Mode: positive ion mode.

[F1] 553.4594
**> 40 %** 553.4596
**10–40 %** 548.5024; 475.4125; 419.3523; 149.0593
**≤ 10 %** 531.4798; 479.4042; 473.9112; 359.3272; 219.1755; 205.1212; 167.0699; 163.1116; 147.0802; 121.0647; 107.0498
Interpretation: Likely Irganox 1076, CCCCCCCCCCCCCCCCCCOC(=O)CCc1cc(C(C)(C)C)c(O)c(C(C)(C)C)c1 or a close isomer (C35H62O3, [M+Na]+). Class: Fatty Acyls. This ion alone may not settle the call. Retention time: 8.2 min.
Peak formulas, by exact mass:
- 149.0593: C9H9O2+
- 163.1116: C11H15O+
- 167.0699: C9H11O3+
- 205.1212: C11H18NaO2+
- 219.1755: C15H23O+
- 475.4125: C29H56NaO3+ (C6H6 lost)
- 553.4596: C35H62NaO3+ precursor

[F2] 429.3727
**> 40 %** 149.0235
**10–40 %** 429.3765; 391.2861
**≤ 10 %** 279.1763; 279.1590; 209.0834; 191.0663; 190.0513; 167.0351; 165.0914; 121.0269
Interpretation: Ion formula probably C29H49O2+. This scan alone may not settle the call. Some main peaks are unassigned, so the spectrum may be mixed. Retention time: 8.0 min.

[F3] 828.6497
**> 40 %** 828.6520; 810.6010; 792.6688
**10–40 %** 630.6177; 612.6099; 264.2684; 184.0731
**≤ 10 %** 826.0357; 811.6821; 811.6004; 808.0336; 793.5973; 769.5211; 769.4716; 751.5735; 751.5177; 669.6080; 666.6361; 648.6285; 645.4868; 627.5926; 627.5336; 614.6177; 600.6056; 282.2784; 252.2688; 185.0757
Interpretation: Ion formula probably C47H91NO8P+. This spectrum alone may not be enough to confirm it. Retention time: 8.0 min.

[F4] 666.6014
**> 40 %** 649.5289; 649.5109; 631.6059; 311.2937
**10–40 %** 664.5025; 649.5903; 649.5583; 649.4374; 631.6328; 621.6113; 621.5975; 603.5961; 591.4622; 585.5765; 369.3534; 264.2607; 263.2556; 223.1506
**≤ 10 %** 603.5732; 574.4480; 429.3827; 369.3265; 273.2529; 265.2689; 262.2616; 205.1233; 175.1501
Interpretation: Ion formula probably C41H80NO5+. This scan alone may not settle the call. Retention time: 8.1 min.

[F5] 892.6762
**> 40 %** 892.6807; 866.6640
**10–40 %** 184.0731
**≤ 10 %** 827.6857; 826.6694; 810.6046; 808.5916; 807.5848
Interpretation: A weak lead: PC 44:5, C52H94NO8P, [M+H]+. Retention time: 8.2 min.
Peak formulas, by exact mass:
- 184.0731: C5H15NO4P+
- 866.6640: C50H93NO8P+ (C2H2 lost)
- 892.6807: C52H95NO8P+ precursor

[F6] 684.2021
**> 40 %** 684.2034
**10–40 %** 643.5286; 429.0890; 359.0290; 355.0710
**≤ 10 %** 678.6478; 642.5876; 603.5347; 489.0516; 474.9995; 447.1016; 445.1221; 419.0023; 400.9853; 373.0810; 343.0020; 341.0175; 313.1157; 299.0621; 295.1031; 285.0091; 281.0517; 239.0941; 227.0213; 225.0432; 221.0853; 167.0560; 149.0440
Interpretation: Likely siloxane background ion. Retention time: 8.1 min.

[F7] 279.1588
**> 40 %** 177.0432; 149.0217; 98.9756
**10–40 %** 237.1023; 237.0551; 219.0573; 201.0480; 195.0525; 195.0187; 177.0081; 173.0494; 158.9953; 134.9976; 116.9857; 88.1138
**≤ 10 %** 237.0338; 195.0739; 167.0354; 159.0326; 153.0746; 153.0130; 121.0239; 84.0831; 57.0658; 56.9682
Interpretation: Ion formula C16H23O4+; adduct and structure open. Some main peaks are unassigned, so the spectrum may be mixed. Retention time: 8.2 min.

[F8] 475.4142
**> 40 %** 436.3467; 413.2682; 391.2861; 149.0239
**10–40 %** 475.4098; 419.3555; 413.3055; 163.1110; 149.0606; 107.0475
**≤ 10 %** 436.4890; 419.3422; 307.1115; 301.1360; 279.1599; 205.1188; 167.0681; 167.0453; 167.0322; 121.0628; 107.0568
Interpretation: Ion formula probably C31H55O3+. This scan alone may not settle the call. Some main peaks are unassigned, so the spectrum may be mixed. Retention time: 8.2 min.

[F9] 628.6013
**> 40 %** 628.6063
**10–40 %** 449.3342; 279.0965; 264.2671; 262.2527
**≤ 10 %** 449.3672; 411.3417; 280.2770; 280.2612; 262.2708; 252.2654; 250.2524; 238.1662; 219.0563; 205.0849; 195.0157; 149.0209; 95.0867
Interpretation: Ion formula probably C42H78NO2+. Retention time: 8.2 min.

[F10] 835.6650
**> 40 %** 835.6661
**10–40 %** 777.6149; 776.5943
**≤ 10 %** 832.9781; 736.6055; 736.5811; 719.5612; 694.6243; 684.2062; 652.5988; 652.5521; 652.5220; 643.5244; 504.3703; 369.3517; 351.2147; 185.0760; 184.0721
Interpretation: Likely the lipid SM 42:2;O2 (C47H93N2O6P, [M+Na]+). Retention time: 8.1 min.
Peak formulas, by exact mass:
- 776.5943: C44H84NNaO6P+ (C3H9N lost)
- 777.6149: C45H87NaO6P+ (C2H6N2 lost)
- 835.6661: C47H93N2NaO6P+ precursor

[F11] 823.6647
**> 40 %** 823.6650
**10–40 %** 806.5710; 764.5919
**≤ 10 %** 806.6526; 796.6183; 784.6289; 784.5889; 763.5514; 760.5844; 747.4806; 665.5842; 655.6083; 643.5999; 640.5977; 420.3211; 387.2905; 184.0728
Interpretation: Ion formula C46H93N2NaO6P+; adduct and structure open. Retention time: 8.1 min.

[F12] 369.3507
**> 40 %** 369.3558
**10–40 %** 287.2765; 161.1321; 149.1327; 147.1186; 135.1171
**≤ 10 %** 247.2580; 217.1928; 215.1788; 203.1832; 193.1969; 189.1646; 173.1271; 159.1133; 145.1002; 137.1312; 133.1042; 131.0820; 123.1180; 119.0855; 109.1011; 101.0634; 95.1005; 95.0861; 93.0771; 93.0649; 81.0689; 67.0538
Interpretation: Low-mass fragments fit 161.1321 C12H17+, 149.1327 C11H17+, 135.1171 C10H15+, 119.0855 C9H11+, 109.1011 C8H13+, 95.0861 C7H11+. Retention time: 8.1 min.

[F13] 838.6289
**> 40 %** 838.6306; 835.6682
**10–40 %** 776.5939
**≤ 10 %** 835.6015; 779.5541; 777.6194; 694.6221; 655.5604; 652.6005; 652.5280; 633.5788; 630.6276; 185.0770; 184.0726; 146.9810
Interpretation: Ion formula probably C46H90NNaO8P+. Retention time: 8.1 min.

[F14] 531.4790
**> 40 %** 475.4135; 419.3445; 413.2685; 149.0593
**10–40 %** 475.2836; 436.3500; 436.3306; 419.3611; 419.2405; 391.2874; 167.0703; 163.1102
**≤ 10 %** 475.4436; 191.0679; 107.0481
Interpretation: Ion formula probably C35H63O3+. This scan alone may not settle the call. Some main peaks are unassigned, so the spectrum may be mixed. Retention time: 8.2 min.

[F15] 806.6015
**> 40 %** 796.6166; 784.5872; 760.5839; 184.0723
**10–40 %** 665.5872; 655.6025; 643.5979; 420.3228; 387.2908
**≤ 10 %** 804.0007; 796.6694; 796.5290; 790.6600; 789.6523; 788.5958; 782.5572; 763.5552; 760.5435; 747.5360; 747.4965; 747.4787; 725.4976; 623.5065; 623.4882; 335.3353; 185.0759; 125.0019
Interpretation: Ion formula probably C45H86NNaO7P+. This ion alone may not settle the call. Retention time: 8.1 min.

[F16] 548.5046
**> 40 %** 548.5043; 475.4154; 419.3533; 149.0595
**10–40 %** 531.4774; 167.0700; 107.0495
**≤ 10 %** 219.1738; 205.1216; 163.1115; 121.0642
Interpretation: Likely Irganox 1076, CCCCCCCCCCCCCCCCCCOC(=O)CCc1cc(C(C)(C)C)c(O)c(C(C)(C)C)c1 or a close isomer (C35H62O3, [M+NH4]+). Class: Fatty Acyls. Retention time: 8.2 min.
Peak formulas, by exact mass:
- 107.0495: C7H7O+
- 149.0595: C9H9O2+
- 163.1115: C11H15O+
- 167.0700: C9H11O3+
- 419.3533: C27H47O3+
- 475.4154: C31H55O3+ (C4H11N lost)
- 531.4774: C35H63O3+ (NH3 lost)
- 548.5043: C35H66NO3+ precursor
Ranked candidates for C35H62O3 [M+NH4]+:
- Irganox 1076, CCCCCCCCCCCCCCCCCCOC(=O)CCc1cc(C(C)(C)C)c(O)c(C(C)(C)C)c1, p=0.50
- octadecyl 3-(2,3-ditert-butyl-4-hydroxyphenyl)propanoate, CCCCCCCCCCCCCCCCCCOC(=O)CCc1ccc(O)c(C(C)(C)C)c1C(C)(C)C, p=0.03
- other, p=0.47

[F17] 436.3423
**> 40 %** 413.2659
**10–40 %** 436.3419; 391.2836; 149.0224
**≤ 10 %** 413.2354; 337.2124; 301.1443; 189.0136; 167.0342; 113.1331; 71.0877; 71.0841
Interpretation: Ion formula C26H46NO4+; adduct and structure open. This scan alone may not settle the call. Some main peaks are unassigned, so the spectrum may be mixed. Retention time: 8.2 min.

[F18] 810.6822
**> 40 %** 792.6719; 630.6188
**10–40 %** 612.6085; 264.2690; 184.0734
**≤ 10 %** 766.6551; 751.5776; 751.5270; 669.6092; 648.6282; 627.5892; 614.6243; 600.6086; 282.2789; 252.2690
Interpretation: A weak lead: HexCer 42:2;O2, C48H91NO8, [M+H]+. Retention time: 8.0 min.
Peak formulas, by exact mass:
- 184.0734: C9H12O4+•
- 264.2690: C18H34N+
- 612.6085: C42H78NO+
- 630.6188: C42H80NO2+
- 648.6282: C42H82NO3+
- 766.6551: C46H88NO7+ (C2H4O lost)
- 792.6719: C48H90NO7+ (H2O lost)

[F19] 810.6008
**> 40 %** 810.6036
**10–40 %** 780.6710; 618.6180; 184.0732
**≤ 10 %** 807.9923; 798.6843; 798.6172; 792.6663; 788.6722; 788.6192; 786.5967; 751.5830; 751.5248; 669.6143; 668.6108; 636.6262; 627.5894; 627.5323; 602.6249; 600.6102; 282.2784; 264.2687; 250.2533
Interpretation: Ion formula C46H85NO8P+; adduct and structure open. Class: Glycerophospholipids. Retention time: 8.2 min.
Peak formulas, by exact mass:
- 184.0732: C5H15NO4P+
- 250.2533: C17H32N+
- 264.2687: C18H34N+
- 600.6102: C41H78NO+
- 618.6180: C41H80NO2+
- 751.5248: C43H76O8P+ (C3H9N lost)
- 810.6036: C46H85NO8P+ precursor

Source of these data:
Species: Mus musculus
Preparation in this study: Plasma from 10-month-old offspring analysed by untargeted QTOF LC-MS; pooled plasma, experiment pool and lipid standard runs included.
Sample: material: plasma; time: 10 months; treatment: maternal Western high-fat diet, no BPA
Study: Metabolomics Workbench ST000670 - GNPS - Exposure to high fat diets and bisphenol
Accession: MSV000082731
